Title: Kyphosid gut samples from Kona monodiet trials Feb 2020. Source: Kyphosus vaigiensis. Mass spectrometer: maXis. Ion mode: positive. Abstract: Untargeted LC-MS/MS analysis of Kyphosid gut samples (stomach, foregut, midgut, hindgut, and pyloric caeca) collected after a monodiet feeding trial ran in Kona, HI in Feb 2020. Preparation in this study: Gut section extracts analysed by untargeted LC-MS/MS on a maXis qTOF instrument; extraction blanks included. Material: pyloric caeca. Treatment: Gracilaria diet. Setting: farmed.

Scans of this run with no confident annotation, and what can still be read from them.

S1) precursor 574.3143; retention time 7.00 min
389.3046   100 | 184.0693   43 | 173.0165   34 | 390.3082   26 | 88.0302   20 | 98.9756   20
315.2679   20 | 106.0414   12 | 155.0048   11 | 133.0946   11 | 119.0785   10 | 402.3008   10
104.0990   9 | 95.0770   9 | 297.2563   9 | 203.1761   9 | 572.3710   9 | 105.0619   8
Probably LPS 22:4, C28H48NO9P, as [M+H]+. (p = 0.86).
Peaks:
- 402.3008 = C25H40NO3+ loss of C3H9O6P
- 389.3046 = C25H41O3+ loss of C3H8NO6P
- 315.2679 = C22H35O+

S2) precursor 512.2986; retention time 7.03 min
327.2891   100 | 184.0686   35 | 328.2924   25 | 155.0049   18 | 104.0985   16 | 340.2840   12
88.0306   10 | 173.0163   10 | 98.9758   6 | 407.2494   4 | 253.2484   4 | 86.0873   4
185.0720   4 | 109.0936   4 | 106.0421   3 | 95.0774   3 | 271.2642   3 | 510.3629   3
A weak lead: LPS 17:0, C23H46NO9P, [M+H]+. (p = 0.64).
Peaks:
- 340.2840 = C20H38NO3+ loss of C3H9O6P
- 327.2891 = C20H39O3+ loss of C3H8NO6P

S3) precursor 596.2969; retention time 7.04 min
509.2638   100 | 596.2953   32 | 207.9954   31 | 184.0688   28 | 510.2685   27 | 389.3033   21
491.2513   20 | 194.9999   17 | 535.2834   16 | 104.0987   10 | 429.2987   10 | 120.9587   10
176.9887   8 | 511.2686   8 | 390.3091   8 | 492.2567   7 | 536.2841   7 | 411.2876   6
A weak lead: LPS 22:4, C28H48NO9P, [M+Na]+. (p = 0.57).
Peaks:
- 596.2953 = precursor
- 509.2638 = C25H43NaO7P+ loss of C3H5NO2
- 389.3033 = C23H42NaO3+

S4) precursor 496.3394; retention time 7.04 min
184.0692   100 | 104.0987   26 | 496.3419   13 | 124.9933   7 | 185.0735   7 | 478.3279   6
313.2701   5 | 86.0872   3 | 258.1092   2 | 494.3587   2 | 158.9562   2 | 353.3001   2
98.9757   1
Composition C24H51NO7P+; not identified further. This scan alone may not settle the call.

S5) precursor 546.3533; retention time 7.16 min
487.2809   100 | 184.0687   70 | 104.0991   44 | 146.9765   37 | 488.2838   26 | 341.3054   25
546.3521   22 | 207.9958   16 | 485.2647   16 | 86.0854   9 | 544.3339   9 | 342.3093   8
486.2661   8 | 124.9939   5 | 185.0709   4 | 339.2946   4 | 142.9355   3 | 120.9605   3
Composition C26H54NNaO7P+; not identified further. This scan alone may not settle the call.

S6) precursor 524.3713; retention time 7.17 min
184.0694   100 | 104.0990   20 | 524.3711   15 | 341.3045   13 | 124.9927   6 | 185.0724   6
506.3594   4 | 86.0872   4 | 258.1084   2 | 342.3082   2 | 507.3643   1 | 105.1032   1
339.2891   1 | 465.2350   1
Composition C26H55NO7P+; not identified further. This scan alone may not settle the call.

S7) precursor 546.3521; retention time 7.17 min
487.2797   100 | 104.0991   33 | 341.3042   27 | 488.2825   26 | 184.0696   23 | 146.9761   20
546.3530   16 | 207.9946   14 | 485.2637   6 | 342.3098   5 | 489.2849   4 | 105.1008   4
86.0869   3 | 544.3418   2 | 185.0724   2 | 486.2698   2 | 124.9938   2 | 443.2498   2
A weak lead: LPC 18:0, C26H54NO7P, [M+Na]+. (p = 0.69).
Peaks:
- 546.3530 = precursor
- 487.2797 = C23H45NaO7P+ loss of C3H9N
- 341.3042 = C21H41O3+

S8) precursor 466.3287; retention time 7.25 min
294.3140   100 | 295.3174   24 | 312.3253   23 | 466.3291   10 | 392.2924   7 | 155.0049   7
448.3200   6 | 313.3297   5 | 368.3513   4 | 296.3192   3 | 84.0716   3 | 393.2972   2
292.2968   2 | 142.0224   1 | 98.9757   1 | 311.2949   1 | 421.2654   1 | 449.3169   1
Best ion formula, uncertain: C23H49NO6P+. This ion alone may not settle the call.

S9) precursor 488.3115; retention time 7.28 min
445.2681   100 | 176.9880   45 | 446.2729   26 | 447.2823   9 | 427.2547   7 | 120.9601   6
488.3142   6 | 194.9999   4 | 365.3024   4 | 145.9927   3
A weak lead: LPE O-18:1, C23H48NO6P, [M+Na]+. This scan alone may not settle the call. (p = 0.67).
Peaks:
- 488.3142 = precursor
- 445.2681 = C21H43NaO6P+ loss of C2H5N

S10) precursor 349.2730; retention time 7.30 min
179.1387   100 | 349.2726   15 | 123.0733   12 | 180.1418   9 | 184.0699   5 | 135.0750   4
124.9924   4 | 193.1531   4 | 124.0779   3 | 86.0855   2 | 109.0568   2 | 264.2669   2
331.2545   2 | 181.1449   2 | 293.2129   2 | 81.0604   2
Best ion formula, uncertain: C22H37O3+. This scan alone may not settle the call. Some main peaks are unassigned, so the spectrum may be mixed.

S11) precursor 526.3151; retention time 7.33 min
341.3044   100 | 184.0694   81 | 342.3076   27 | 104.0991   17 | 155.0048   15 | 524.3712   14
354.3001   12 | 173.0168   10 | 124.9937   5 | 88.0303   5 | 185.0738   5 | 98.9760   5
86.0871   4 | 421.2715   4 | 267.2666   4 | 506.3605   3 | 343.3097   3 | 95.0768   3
Composition C24H49NO9P+; not identified further. This scan alone may not settle the call.

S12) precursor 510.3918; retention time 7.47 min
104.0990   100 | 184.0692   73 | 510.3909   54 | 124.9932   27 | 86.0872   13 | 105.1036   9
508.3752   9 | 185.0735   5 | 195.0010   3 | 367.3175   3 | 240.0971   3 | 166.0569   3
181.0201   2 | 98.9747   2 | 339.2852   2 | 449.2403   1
Composition C26H57NO6P+; not identified further. Some main peaks are unassigned, so the spectrum may be mixed.

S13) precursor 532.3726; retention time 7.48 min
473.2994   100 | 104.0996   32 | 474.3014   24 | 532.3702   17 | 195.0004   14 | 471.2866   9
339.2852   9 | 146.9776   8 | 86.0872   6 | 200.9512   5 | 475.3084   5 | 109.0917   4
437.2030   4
A weak lead: PC O-18:0, C26H56NO6P, [M+Na]+. (p = 0.60).
Peaks:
- 532.3702 = precursor
- 473.2994 = C23H47NaO6P+ loss of C3H9N

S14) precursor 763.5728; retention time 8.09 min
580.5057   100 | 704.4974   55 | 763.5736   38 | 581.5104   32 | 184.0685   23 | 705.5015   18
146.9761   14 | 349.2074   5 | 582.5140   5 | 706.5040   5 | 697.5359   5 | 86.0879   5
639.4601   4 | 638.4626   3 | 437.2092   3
Likely formula C42H81N2O6P ([M+Na]+, ion C42H81N2NaO6P+). (p = 0.89).
Peaks:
- 763.5736 = precursor
- 704.4974 = C39H72NNaO6P+ loss of C3H9N

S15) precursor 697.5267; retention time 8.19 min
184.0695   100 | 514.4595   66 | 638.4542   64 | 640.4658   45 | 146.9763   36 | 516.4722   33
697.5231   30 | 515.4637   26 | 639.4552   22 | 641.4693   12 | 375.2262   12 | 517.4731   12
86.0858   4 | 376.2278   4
Composition C37H75N2NaO6P+; not identified further.

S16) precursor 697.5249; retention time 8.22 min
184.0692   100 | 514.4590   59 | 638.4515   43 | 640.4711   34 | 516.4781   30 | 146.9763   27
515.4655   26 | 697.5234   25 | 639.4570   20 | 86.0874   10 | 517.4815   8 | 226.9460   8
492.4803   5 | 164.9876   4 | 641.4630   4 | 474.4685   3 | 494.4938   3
Composition C37H75N2NaO6P+; not identified further. This scan alone may not settle the call.

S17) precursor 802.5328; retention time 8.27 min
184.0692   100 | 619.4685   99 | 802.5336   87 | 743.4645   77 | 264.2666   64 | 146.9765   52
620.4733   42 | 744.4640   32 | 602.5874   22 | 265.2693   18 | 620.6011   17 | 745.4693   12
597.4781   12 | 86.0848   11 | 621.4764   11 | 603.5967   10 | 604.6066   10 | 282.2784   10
Composition C44H78NNaO8P+; not identified further. (p = 0.91).
Peaks:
- 802.5336 = precursor
- 743.4645 = C41H69NaO8P+ loss of C3H9N
- 282.2784 = C18H36NO+
- 264.2666 = C16H35NNa+

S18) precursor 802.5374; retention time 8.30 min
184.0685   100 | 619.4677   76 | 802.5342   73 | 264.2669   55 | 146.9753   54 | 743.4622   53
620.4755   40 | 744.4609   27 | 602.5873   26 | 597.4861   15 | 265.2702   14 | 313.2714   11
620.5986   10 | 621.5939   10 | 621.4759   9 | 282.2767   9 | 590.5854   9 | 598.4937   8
Composition C44H78NNaO8P+; not identified further. (p = 0.91).
Peaks:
- 802.5342 = precursor
- 744.4609 = C40H68NNaO8P+ loss of C4H10
- 743.4622 = C41H69NaO8P+ loss of C3H9N
- 621.5939 = C42H78NaO+ loss of C2NO7P
- 620.4755 = C35H68NNaO4P+ loss of C9H10O4
- 590.5854 = C39H76NO2+
- 264.2669 = C16H35NNa+

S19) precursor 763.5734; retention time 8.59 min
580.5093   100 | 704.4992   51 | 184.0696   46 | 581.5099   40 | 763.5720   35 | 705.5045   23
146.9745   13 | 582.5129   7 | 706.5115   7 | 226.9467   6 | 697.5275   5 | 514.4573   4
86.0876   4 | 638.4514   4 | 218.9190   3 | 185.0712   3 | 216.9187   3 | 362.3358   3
Likely formula C42H81N2O6P ([M+Na]+, ion C42H81N2NaO6P+). (p = 0.90).
Peaks:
- 763.5720 = precursor
- 704.4992 = C39H72NNaO6P+ loss of C3H9N
- 580.5093 = C39H66NO2+ loss of C3H15NNaO4P
- 514.4573 = C32H61NNaO2+

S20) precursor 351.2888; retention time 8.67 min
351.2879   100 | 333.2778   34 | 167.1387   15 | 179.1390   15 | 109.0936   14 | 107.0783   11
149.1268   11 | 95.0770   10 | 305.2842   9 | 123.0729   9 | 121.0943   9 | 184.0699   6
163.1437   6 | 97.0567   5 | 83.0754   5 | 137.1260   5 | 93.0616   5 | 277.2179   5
Likely formula C22H38O3 ([M+H]+, ion C22H39O3+).

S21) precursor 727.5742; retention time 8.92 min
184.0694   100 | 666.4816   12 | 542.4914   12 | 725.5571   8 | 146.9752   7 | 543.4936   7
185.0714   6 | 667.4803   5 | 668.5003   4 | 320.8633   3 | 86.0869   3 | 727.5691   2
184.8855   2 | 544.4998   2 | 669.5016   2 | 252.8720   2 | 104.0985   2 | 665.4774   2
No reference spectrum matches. Candidate ion formulas, none certain: C41H80N2O6P+, score 0.31.

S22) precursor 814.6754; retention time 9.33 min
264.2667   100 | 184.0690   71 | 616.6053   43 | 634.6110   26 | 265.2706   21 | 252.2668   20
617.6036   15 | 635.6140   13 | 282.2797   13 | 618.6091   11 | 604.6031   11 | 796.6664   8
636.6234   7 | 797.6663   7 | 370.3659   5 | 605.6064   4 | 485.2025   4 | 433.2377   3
Composition C47H92NO9+; not identified further.

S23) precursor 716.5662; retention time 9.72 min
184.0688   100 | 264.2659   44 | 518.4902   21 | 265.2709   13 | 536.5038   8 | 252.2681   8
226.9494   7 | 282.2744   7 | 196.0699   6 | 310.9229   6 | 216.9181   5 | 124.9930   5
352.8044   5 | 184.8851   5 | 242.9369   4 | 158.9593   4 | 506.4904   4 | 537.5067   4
Composition C40H78NO9+; not identified further. This scan alone may not settle the call. Some main peaks are unassigned, so the spectrum may be mixed.

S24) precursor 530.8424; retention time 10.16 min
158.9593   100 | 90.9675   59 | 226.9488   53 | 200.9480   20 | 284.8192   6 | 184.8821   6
Reads as inorganic or metal-containing ion. (p = 0.65)

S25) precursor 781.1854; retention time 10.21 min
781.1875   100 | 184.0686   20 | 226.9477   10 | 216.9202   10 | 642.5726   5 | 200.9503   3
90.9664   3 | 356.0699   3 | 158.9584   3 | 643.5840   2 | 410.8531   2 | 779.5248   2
Reads as siloxane background ion. This scan alone may not settle the call. (p = 0.93)
